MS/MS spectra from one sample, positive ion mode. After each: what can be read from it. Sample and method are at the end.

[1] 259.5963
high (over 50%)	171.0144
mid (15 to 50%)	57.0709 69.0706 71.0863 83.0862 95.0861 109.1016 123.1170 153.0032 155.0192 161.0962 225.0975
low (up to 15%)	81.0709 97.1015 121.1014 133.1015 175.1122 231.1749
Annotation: By mass alone: 57.0709 C4H9+. RT = 28.6 min

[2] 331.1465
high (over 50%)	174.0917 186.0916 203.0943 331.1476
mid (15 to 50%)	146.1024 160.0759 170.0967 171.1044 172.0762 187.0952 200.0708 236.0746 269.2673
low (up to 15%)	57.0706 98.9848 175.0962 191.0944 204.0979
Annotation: By mass alone: 57.0706 C4H9+. RT = 28.5 min

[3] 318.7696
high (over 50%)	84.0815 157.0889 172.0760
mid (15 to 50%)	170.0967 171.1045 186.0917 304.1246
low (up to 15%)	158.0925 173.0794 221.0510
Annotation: By mass alone: 84.0815 C5H10N+. Commonly read as 84.0815 (lysine or pipecolate immonium), though other structures fit. RT = 28.6 min

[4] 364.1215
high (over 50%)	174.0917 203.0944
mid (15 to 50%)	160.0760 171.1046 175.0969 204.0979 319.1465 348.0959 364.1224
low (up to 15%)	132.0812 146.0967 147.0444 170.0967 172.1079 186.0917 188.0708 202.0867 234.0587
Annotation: Tentative formulas, best first: C18H22NO5S+, score 0.84. The first would be C18H21NO5S as [M+H]+. Under C18H22NO5S+: main product ions: 234.0587 C12H12NO2S+, 202.0867 C12H12NO2+, 188.0708 C11H10NO2+, 186.0917 C12H12NO+, 160.0760 C10H10NO+, 147.0444 C9H7O2+, 146.0967 C10H12N+, 132.0812 C9H10N+. RT = 28.6 min

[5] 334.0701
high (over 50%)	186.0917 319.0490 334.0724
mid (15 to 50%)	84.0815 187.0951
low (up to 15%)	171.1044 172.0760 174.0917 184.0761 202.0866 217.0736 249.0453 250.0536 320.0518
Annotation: Likely calcium adduct ion: CaC13H16N3O5+. Estimated probability 0.56. RT = 28.5 min

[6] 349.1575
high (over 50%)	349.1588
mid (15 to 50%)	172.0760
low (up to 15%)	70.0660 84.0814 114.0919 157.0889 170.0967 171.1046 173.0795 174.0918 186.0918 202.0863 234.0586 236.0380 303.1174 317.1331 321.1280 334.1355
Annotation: [M+H]+ of C18H24N2O3S; a weak lead is COCC1CCCN1S(=O)(=O)c1cccc2c(N(C)C)cccc12 or something close to it. Class: Naphthalenes. Estimated probability 0.52. RT = 28.7 min.
Chance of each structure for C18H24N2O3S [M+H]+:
  COCC1CCCN1S(=O)(=O)c1cccc2c(N(C)C)cccc12, p=32%
  other, p=68%
Peaks:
  70.0660: C4H8N+
  84.0814: C5H10N+
  114.0919: C6H12NO+
  157.0889: C11H11N+•
  172.0760: C11H10NO+
  186.0918: C12H12NO+
  202.0863: C12H12NO2+
  234.0586: C12H12NO2S+
  236.0380: C11H10NO3S+
  303.1174: C16H19N2O2S+
  317.1331: C17H21N2O2S+
  321.1280: C16H21N2O3S+
  334.1355: C17H22N2O3S+•
  349.1588: C18H25N2O3S+ precursor

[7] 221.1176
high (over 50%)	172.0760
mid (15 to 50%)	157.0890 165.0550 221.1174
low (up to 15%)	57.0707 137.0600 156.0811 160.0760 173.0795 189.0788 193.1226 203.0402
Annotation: Best ion formula, uncertain: C13H17O3+. Much of the strong signal is not assigned to this ion. RT = 28.7 min

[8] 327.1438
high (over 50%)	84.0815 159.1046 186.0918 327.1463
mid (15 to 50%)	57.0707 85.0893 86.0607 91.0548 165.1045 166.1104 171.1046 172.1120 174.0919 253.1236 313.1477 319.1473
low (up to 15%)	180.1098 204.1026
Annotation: By mass alone: 91.0548 C7H7+, 86.0607 C4H8NO+, 84.0815 C5H10N+, 57.0707 C4H9+. Commonly read as 91.0548 (benzyl or tropylium), 84.0815 (lysine or pipecolate immonium), though other structures fit. RT = 28.6 min

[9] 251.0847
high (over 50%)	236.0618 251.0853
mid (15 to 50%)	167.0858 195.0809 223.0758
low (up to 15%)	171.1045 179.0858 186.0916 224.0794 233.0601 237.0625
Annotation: [M+H]+ of C12H14N2O2S: Dansylamide, CN(C)c1cccc2c(S(N)(=O)=O)cccc12, or an isomer much like it. RT = 28.6 min

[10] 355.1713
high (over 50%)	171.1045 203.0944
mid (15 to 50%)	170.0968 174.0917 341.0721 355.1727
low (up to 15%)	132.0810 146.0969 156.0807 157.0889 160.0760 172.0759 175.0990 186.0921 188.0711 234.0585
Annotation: Tentative formulas, best first: C13H27N2O9+, score 0.24. By mass alone: 132.0810 C9H10N+. RT = 28.7 min

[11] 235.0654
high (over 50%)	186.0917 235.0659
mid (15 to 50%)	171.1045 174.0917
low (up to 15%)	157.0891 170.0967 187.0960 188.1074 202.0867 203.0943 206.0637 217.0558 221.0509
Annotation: Likely calcium adduct ion: CaC6H17N3O2S+. Estimated probability 0.57. RT = 28.6 min

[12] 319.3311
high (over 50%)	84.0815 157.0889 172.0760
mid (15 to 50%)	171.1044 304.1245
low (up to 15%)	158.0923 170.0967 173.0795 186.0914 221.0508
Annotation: By mass alone: 84.0815 C5H10N+. Commonly read as 84.0815 (lysine or pipecolate immonium), though other structures fit. RT = 28.5 min

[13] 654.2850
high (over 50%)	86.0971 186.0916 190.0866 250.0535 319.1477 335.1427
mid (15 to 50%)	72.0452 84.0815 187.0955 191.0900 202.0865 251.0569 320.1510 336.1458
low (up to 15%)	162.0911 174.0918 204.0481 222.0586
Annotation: By mass alone: 86.0971 C5H12N+, 84.0815 C5H10N+, 72.0452 C3H6NO+. Commonly read as 86.0971 (leucine or isoleucine immonium), 84.0815 (lysine or pipecolate immonium), though other structures fit. RT = 28.5 min

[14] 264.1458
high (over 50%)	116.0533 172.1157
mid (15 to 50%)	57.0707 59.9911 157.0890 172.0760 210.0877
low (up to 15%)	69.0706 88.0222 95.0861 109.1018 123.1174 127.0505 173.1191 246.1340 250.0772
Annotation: By mass alone: 127.0505 C5H7N2O2+, 109.1018 C8H13+, 95.0861 C7H11+, 57.0707 C4H9+. RT = 28.5 min

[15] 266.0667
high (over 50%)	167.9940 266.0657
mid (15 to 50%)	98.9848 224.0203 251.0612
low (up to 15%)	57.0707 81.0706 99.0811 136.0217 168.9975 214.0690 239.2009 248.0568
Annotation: Losses from the precursor: H2O to 248.0568, C3H6 to 224.0203. By mass alone: 81.0706 C6H9+, 57.0707 C4H9+. RT = 28.6 min

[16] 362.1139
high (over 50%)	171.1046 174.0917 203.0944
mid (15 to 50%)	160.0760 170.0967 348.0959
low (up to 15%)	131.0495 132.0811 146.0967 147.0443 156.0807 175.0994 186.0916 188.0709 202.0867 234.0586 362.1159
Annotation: Tentative formulas, best first: C20H16N3O4+, score 0.77. The first would be C20H15N3O4 as [M+H]+. Under C20H16N3O4+: assigned ions: 202.0867 C12H12NO2+, 188.0709 C11H10NO2+, 186.0916 C12H12NO+, 160.0760 C10H10NO+, 156.0807 C11H10N+, 147.0443 C9H7O2+, 132.0811 C9H10N+, 131.0495 C9H7O+. RT = 28.7 min

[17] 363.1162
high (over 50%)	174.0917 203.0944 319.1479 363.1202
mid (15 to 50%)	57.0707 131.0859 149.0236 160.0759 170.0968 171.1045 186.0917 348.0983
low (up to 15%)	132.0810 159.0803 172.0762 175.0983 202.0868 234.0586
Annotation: By mass alone: 132.0810 C9H10N+, 131.0859 C10H11+, 57.0707 C4H9+. RT = 28.5 min

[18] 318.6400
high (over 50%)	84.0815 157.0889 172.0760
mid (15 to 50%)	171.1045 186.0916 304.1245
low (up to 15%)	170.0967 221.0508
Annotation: By mass alone: 84.0815 C5H10N+. Commonly read as 84.0815 (lysine or pipecolate immonium), though other structures fit. RT = 28.6 min

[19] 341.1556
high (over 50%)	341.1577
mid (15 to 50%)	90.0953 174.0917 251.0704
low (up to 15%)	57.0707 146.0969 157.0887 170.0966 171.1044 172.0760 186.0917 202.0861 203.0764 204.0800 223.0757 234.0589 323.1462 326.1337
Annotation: Losses from the precursor: H2O to 323.1462. By mass alone: 57.0707 C4H9+. RT = 28.5 min

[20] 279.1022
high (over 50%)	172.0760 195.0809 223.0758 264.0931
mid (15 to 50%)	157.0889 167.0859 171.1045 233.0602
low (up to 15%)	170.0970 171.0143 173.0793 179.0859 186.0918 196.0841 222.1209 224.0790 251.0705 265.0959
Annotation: Losses from the precursor: C2H6O to 233.0602. RT = 28.6 min

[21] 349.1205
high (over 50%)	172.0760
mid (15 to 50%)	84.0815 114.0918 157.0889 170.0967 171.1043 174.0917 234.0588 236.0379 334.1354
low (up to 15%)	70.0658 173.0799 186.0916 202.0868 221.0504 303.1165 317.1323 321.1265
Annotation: Best ion formula, uncertain: C17H21N2O4S+. This spectrum alone may not be enough to confirm it. Estimated probability 0.75. RT = 28.7 min.
Chance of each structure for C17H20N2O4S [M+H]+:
  CN(C)c1cccc2c(S(=O)(=O)N3CCCC3C(=O)O)cccc12, p=35%
  other, p=65%
Peaks:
  70.0658: C4H8N+
  84.0815: C5H10N+
  114.0918: C6H12NO+
  157.0889: C11H11N+•
  172.0760: C11H10NO+
  186.0916: C12H12NO+
  202.0868: C12H12NO2+
  234.0588: C12H12NO2S+
  236.0379: C11H10NO3S+
  303.1165: C16H19N2O2S+

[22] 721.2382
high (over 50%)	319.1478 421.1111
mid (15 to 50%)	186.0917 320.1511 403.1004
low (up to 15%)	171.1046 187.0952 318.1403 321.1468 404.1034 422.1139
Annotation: Tentative formulas, best first: C38H38N2NaO11+, score 0.12. RT = 28.7 min

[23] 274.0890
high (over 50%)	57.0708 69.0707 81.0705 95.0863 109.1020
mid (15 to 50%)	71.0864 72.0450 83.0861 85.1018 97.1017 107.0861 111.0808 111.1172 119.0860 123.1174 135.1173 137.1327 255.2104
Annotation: Tentative formulas, best first: C15H16NO2S+, score 0.42; C9H17NNaO7+, score 0.10. By mass alone: 119.0860 C9H11+, 109.1020 C8H13+, 107.0861 C8H11+, 95.0863 C7H11+, 83.0861 C6H11+, 81.0705 C6H9+, 72.0450 C3H6NO+, 71.0864 C5H11+, 69.0707 C5H9+, 57.0708 C4H9+. RT = 28.7 min

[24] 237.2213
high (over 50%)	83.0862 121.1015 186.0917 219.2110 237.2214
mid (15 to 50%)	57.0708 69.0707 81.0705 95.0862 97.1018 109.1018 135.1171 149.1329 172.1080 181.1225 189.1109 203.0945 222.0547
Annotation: Ion formula C16H29O+; adduct and structure open. Estimated probability 1.00. RT = 28.6 min.
Chance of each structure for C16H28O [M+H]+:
  Ambroxide, CC1(C)CCCC2(C)C1CCC1(C)OCCC12, p=23%
  other, p=77%
Peaks:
  57.0708: C4H9+
  69.0707: C5H9+
  81.0705: C6H9+
  83.0862: C6H11+
  95.0862: C7H11+
  97.1018: C7H13+
  109.1018: C8H13+
  121.1015: C9H13+
  135.1171: C10H15+
  149.1329: C11H17+
  219.2110: C16H27+
  237.2214: C16H29O+ precursor

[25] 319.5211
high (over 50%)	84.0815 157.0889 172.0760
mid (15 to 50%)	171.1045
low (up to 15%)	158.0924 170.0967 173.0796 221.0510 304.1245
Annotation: By mass alone: 84.0815 C5H10N+. Commonly read as 84.0815 (lysine or pipecolate immonium), though other structures fit. RT = 28.5 min

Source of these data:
Source given for the study: environmental samples
This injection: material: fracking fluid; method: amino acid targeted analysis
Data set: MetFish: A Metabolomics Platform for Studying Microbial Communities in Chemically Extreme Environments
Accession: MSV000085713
